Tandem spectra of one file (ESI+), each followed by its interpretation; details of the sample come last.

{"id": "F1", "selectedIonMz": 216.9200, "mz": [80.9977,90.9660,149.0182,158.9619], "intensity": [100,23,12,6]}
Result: Reads as inorganic or metal-containing ion. A better scan would help confirm this. (p = 0.78). tR 1.8 min.

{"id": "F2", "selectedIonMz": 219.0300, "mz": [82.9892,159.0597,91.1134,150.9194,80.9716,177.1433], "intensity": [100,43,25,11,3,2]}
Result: Reads as inorganic or metal-containing ion. A better scan would help confirm this. (p = 0.78). tR 1.8 min.

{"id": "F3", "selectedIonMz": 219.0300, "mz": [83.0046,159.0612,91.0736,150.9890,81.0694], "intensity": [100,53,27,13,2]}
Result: Reads as inorganic or metal-containing ion. A better scan would help confirm this. (p = 0.78). tR 1.8 min.

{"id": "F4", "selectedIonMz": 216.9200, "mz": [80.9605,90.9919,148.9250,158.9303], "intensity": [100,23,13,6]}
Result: Reads as inorganic or metal-containing ion. A better scan would help confirm this. (p = 0.78). tR 1.8 min.

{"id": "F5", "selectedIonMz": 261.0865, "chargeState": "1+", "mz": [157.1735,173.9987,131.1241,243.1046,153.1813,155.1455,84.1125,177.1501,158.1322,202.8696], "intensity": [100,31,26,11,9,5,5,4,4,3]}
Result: The ion is C8H18N2NaO4S+. A better scan would help confirm this. Much of the strong signal is not assigned to this ion. tR 1.8 min.

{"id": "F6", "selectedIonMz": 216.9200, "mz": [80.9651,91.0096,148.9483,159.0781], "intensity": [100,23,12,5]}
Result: Reads as inorganic or metal-containing ion. (p = 0.80). tR 1.8 min.

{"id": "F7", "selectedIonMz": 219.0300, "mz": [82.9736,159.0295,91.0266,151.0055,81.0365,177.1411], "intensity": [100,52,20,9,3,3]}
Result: Reads as inorganic or metal-containing ion. A better scan would help confirm this. (p = 0.78). tR 1.8 min.

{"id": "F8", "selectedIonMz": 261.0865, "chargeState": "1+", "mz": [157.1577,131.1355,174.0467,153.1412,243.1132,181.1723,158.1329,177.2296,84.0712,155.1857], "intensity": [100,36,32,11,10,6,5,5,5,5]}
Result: The ion is C8H18N2NaO4S+. A better scan would help confirm this. Much of the strong signal is not assigned to this ion. tR 1.8 min.

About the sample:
Sample origin: Homo sapiens
MS platform: LTQ Orbitrap Velos (Thermo Scientific)
Preparation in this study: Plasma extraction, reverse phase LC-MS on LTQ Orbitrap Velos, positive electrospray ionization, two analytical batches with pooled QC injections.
Material: maternal plasma
Title: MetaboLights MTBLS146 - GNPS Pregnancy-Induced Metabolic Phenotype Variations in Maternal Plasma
